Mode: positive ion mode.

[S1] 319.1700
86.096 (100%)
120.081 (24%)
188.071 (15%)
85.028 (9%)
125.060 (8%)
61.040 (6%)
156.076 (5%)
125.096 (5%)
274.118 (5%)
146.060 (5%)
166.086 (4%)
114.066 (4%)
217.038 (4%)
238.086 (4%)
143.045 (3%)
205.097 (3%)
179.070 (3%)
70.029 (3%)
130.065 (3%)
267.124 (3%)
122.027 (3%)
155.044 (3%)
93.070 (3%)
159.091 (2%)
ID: Small ions: 156.076 C6H10N3O2+, 125.060 C7H9O2+, 120.081 C8H10N+, 86.096 C5H12N+, 85.028 C4H5O2+. RT 1.8 min.

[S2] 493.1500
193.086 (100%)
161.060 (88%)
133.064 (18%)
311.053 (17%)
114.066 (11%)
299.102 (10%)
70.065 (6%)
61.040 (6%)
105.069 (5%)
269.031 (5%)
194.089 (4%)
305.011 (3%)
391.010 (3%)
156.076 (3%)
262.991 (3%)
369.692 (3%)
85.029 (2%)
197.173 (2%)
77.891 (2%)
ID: Tentative composition C27H25O9+. (p = 0.51). RT 2.0 min.
Peak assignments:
- 311.053 C17H11O6+
- 193.086 C11H13O3+
- 161.060 C10H9O2+
- 133.064 C9H9O+
- 105.069 C8H9+

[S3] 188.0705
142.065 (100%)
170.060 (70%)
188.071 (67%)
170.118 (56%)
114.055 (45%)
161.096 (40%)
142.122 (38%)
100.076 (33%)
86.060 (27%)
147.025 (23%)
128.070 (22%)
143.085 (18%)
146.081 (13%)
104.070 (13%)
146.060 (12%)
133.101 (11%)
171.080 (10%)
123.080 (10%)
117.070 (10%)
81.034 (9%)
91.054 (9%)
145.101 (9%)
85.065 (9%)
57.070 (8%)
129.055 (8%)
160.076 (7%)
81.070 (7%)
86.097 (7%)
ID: Ion formula C11H10NO2+; adduct and structure open. Possibly formed in the source. RT 2.1 min.

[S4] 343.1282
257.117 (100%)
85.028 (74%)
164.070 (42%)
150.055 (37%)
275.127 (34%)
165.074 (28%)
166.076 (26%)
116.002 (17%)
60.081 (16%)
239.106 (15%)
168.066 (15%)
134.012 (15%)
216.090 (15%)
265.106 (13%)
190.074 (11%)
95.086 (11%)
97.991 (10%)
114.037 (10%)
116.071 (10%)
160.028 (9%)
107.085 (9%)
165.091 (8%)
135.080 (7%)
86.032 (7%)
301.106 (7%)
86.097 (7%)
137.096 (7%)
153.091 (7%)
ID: Small ions: 168.066 C8H10NO3+, 116.071 C5H10NO2+, 107.085 C8H11+, 95.086 C7H11+, 86.097 C5H12N+, 85.028 C4H5O2+, 60.081 C3H10N+. RT 2.3 min.

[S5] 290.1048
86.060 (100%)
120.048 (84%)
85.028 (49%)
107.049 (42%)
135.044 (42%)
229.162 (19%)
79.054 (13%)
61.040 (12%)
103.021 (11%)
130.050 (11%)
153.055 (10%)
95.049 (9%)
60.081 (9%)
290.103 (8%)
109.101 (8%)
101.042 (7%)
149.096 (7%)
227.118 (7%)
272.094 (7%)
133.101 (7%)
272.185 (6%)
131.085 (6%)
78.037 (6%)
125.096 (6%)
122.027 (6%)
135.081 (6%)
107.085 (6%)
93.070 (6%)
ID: Tentative composition C12H20NO5S+. (p = 0.59). RT 2.5 min.
Peak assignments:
- 290.103 precursor
- 272.094 C12H18NO4S+ (loss of H2O)
- 153.055 C8H9O3+
- 149.096 C10H13O+
- 135.081 C9H11O+
- 135.044 C8H7O2+
- 133.101 C10H13+
- 131.085 C10H11+
- 130.050 C5H8NO3+
- 125.096 C8H13O+
- 122.027 C3H8NO2S+
- 120.048 C4H10NOS+
- 109.101 C8H13+
- 107.085 C8H11+
- 107.049 C7H7O+
- 103.021 C4H7OS+
- 101.042 C5H9S+
- 95.049 C6H7O+
- 93.070 C7H9+
- 86.060 C4H8NO+
- 85.028 C4H5O2+
- 79.054 C6H7+
- 78.037 C2H8NS+
- 60.081 C3H10N+

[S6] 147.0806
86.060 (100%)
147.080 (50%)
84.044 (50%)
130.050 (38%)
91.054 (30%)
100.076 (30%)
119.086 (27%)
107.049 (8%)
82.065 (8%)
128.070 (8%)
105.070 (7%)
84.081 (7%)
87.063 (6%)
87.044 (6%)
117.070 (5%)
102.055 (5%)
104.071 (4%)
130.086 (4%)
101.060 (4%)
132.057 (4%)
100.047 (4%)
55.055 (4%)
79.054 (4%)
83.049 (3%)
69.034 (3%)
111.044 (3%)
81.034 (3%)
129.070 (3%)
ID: Tentative composition C10H11O+. Some main peaks are unassigned, so the spectrum may be mixed. RT 2.6 min.

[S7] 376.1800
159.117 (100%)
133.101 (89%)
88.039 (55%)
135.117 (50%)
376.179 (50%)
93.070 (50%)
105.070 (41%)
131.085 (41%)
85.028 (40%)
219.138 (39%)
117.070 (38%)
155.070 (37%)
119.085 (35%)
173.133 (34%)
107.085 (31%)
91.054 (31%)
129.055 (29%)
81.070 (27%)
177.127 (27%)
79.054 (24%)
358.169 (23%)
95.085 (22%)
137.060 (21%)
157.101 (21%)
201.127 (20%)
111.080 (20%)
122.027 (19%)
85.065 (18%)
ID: Tentative composition C17H30NO6S+. (p = 0.78). RT 2.9 min.
Peak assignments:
- 376.179 precursor
- 358.169 C17H28NO5S+ (loss of H2O)
- 219.138 C14H19O2+
- 201.127 C14H17O+
- 177.127 C12H17O+
- 173.133 C13H17+
- 159.117 C12H15+
- 157.101 C12H13+
- 155.070 C8H11O3+
- 137.060 C8H9O2+
- 135.117 C10H15+
- 133.101 C10H13+
- 131.085 C10H11+
- 129.055 C6H9O3+
- 122.027 C3H8NO2S+
- 119.085 C9H11+
- 117.070 C9H9+
- 111.080 C7H11O+
- 107.085 C8H11+
- 105.070 C8H9+
- 95.085 C7H11+
- 93.070 C7H9+
- 91.054 C7H7+
- 88.039 C3H6NO2+
- 85.065 C5H9O+
- 85.028 C4H5O2+
- 81.070 C6H9+
- 79.054 C6H7+

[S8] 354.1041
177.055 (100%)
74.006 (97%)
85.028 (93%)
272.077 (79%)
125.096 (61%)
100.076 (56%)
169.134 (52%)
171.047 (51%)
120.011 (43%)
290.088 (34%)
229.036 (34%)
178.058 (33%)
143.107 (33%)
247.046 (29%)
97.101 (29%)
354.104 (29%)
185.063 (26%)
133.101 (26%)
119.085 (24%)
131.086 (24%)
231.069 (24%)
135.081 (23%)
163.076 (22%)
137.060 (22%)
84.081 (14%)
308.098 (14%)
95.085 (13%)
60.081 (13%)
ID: Mass differences fit CH2O2 to 308.098, CH2O2 + H2O to 290.088. Small ions: 143.107 C8H15O2+, 135.081 C9H11O+, 133.101 C10H13+, 131.086 C10H11+, 125.096 C8H13O+, 119.085 C9H11+, 100.076 C5H10NO+, 97.101 C7H13+, 95.085 C7H11+, 85.028 C4H5O2+, 84.081 C5H10N+, 60.081 C3H10N+. Formula candidates: C13H24NO6S2+ (90% of fragment height). RT 2.9 min.

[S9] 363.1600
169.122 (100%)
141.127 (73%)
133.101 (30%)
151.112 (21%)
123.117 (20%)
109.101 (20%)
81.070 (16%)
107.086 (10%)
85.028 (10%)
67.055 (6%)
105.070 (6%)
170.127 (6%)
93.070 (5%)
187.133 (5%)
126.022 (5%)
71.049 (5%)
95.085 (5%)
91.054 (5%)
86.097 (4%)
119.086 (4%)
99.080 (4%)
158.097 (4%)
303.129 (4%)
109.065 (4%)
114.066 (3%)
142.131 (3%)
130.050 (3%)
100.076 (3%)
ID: Small ions: 169.122 C10H17O2+, 151.112 C10H15O+, 141.127 C9H17O+, 133.101 C10H13+, 123.117 C9H15+, 109.101 C8H13+, 107.086 C8H11+, 105.070 C8H9+, 93.070 C7H9+, 85.028 C4H5O2+, 81.070 C6H9+, 67.055 C5H7+. Formula candidates: C23H23O4+ (91% of fragment height). RT 2.9 min.

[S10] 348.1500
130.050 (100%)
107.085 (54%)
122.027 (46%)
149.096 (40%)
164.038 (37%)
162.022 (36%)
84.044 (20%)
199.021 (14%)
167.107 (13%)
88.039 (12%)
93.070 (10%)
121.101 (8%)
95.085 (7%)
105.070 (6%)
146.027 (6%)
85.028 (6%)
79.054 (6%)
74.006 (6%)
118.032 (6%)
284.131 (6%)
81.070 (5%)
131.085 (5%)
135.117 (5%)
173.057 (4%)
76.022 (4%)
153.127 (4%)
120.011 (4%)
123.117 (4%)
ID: Small ions: 135.117 C10H15+, 131.085 C10H11+, 130.050 C5H8NO3+, 121.101 C9H13+, 107.085 C8H11+, 105.070 C8H9+, 95.085 C7H11+, 93.070 C7H9+, 88.039 C3H6NO2+, 85.028 C4H5O2+, 84.044 C4H6NO+, 81.070 C6H9+, 79.054 C6H7+. RT 3.0 min.

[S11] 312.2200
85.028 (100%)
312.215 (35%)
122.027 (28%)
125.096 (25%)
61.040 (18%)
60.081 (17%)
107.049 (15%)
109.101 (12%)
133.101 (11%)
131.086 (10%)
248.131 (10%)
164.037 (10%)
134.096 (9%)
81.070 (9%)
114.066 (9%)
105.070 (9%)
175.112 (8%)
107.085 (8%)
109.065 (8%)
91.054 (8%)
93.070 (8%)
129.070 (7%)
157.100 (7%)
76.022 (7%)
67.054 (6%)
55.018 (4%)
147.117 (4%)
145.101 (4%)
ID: Small ions: 134.096 C9H12N+, 133.101 C10H13+, 109.101 C8H13+, 109.065 C7H9O+, 107.085 C8H11+, 107.049 C7H7O+, 105.070 C8H9+, 93.070 C7H9+, 91.054 C7H7+, 85.028 C4H5O2+, 81.070 C6H9+, 67.054 C5H7+, 60.081 C3H10N+. RT 3.0 min.

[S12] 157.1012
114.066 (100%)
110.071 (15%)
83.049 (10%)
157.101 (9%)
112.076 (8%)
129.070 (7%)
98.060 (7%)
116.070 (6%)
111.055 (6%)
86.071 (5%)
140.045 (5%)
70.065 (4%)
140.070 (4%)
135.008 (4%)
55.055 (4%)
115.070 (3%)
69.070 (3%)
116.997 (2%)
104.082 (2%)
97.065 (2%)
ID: Tentative composition C12H13+. Possibly formed in the source. Some main peaks are unassigned, so the spectrum may be mixed. RT 3.1 min.

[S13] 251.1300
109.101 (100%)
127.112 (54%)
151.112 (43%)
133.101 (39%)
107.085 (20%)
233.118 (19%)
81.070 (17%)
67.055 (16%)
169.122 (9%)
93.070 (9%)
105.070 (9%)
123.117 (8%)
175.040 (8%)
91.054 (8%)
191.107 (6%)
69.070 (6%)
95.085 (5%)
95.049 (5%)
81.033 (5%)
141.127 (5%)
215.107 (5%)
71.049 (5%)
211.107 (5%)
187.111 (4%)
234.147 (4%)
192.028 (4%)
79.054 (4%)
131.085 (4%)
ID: Formula candidates: C11H23O4S+ (88% of fragment height). The first would be C11H22O4S as [M+H]+. Under C11H23O4S+: main product ions: 169.122 C10H17O2+, 151.112 C10H15O+, 141.127 C9H17O+, 133.101 C10H13+, 131.085 C10H11+, 127.112 C8H15O+, 123.117 C9H15+, 109.101 C8H13+, 107.085 C8H11+, 105.070 C8H9+, 95.085 C7H11+, 95.049 C6H7O+, 93.070 C7H9+, 91.054 C7H7+, 81.070 C6H9+, 81.033 C5H5O+, 79.054 C6H7+, 71.049 C4H7O+, 69.070 C5H9+, 67.055 C5H7+. RT 3.1 min.

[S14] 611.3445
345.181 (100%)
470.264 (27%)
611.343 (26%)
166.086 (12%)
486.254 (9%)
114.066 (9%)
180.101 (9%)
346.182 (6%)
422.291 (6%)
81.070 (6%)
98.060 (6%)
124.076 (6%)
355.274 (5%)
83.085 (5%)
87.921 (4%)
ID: C33H47N4O7+; most likely C33H46N4O7 as [M+H]+. No structure assigned. (p = 0.86). RT 3.5 min.
Peak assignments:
- 611.343 precursor
- 470.264 C26H36N3O5+
- 422.291 C24H40NO5+
- 355.274 C23H35N2O+
- 345.181 C19H25N2O4+
- 180.101 C10H14NO2+
- 166.086 C9H12NO2+
- 124.076 C7H10NO+
- 114.066 C4H8N3O+
- 98.060 C5H8NO+
- 83.085 C6H11+
- 81.070 C6H9+
Possible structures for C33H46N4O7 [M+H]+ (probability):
- CCC1C(C=C2NC(Cc3[nH]c(CC4NC(=O)C(C(C)O)=C4C)c(C)c3CCC(=O)O)=C(CCC(=O)O)C2C)NC(=O)C1C (0.09)
- CCC1C(CC2=NC(Cc3[nH]c(CC4NC(=O)C(CCO)=C4C)c(C)c3CCC(=O)O)C(CCC(=O)O)=C2C)NC(=O)C1C (in silico) (0.07)
- CCC1=C(C)C(Cc2[nH]c(Cc3[nH]c(CC4NC(=O)C(C)C4CCO)c(C)c3CCC(=O)O)c(CCC(=O)O)c2C)NC1=O (in silico) (0.04)
- none of these (0.80)

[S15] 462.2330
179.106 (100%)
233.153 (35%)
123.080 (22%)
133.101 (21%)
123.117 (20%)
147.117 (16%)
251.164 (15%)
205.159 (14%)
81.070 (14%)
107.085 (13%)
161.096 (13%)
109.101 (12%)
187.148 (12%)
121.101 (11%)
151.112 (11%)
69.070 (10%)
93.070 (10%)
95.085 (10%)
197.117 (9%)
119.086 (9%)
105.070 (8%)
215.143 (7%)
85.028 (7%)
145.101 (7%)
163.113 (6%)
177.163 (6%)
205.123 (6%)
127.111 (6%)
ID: Tentative composition C21H36NO10+. Another ion of the same compound would help confirm this. (p = 0.70). RT 3.6 min.
Peak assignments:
- 251.164 C15H23O3+
- 233.153 C15H21O2+
- 215.143 C15H19O+
- 205.159 C14H21O+
- 205.123 C13H17O2+
- 197.117 C11H17O3+
- 187.148 C14H19+
- 179.106 C11H15O2+
- 177.163 C13H21+
- 163.113 C11H15O+
- 161.096 C11H13O+
- 151.112 C10H15O+
- 147.117 C11H15+
- 145.101 C11H13+
- 133.101 C10H13+
- 127.111 C8H15O+
- 123.117 C9H15+
- 123.080 C8H11O+
- 121.101 C9H13+
- 119.086 C9H11+
- 109.101 C8H13+
- 107.085 C8H11+
- 105.070 C8H9+
- 95.085 C7H11+
- 93.070 C7H9+
- 85.028 C4H5O2+
- 81.070 C6H9+
- 69.070 C5H9+

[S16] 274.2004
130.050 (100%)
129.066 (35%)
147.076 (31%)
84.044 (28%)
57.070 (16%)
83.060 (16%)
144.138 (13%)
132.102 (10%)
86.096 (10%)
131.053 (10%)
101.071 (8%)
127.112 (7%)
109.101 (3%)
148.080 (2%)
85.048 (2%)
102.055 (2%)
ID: Tentative composition C14H28NO4+. (p = 0.69). RT 3.6 min.
Peak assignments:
- 144.138 C8H18NO+
- 132.102 C6H14NO2+
- 130.050 C5H8NO3+
- 127.112 C8H15O+
- 86.096 C5H12N+
- 84.044 C4H6NO+
- 57.070 C4H9+

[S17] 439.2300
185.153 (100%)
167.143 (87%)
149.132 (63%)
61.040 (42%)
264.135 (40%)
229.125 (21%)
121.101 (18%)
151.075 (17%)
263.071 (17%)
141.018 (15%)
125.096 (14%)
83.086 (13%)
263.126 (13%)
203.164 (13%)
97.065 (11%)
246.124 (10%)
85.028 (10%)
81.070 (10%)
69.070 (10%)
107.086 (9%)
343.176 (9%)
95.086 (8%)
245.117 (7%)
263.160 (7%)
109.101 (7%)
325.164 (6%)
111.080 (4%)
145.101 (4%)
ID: Small ions: 167.143 C11H19O+, 149.132 C11H17+, 125.096 C8H13O+, 121.101 C9H13+, 109.101 C8H13+, 107.086 C8H11+, 97.065 C6H9O+, 95.086 C7H11+, 85.028 C4H5O2+, 83.086 C6H11+, 81.070 C6H9+, 69.070 C5H9+. RT 3.7 min.

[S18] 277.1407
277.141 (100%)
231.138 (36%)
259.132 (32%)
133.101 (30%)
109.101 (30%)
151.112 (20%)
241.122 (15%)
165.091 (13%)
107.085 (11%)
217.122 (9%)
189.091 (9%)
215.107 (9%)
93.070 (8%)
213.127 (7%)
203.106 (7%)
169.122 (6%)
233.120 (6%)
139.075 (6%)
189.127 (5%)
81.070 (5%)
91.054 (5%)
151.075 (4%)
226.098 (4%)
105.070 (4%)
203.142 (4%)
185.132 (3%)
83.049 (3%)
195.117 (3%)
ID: Ion formula C14H22NaO4+; adduct and structure open. Another ion of the same compound would help confirm this. (p = 0.98). RT 3.7 min.
Peak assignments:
- 277.141 precursor
- 217.122 C14H17O2+ (loss of H5NaO2)
- 203.142 C14H19O+ (loss of H3NaO3)
- 203.106 C13H15O2+ (loss of CH7NaO2)
- 189.127 C13H17O+ (loss of CH5NaO3)
- 189.091 C12H13O2+ (loss of C2H9NaO2)
- 185.132 C14H17+ (loss of H5NaO4)
- 169.122 C10H17O2+
- 165.091 C10H13O2+
- 151.112 C10H15O+
- 151.075 C9H11O2+
- 139.075 C8H11O2+
- 133.101 C10H13+
- 109.101 C8H13+
- 107.085 C8H11+
- 105.070 C8H9+
- 93.070 C7H9+
- 91.054 C7H7+
- 83.049 C5H7O+
- 81.070 C6H9+

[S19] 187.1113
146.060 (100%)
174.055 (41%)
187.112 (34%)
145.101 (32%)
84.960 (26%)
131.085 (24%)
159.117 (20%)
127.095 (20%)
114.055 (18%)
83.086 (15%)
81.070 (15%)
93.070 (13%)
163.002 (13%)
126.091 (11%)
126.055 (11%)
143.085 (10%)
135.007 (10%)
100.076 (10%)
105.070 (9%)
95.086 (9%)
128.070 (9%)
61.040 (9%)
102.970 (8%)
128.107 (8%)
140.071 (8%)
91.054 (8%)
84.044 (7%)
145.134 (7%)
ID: Ion formula C13H15O+; adduct and structure open. A better scan would help confirm this. RT 3.7 min.

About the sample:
Organism or sample type: Homo sapiens
Acquired on: Q Exactive
Preparation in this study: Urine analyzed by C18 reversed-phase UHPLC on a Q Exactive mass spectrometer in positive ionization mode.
Material: urine
Clinical group: healthy
Method: C18 RP-UHPLC positive mode, Q Exactive
Project: SEED Grants - - Urine
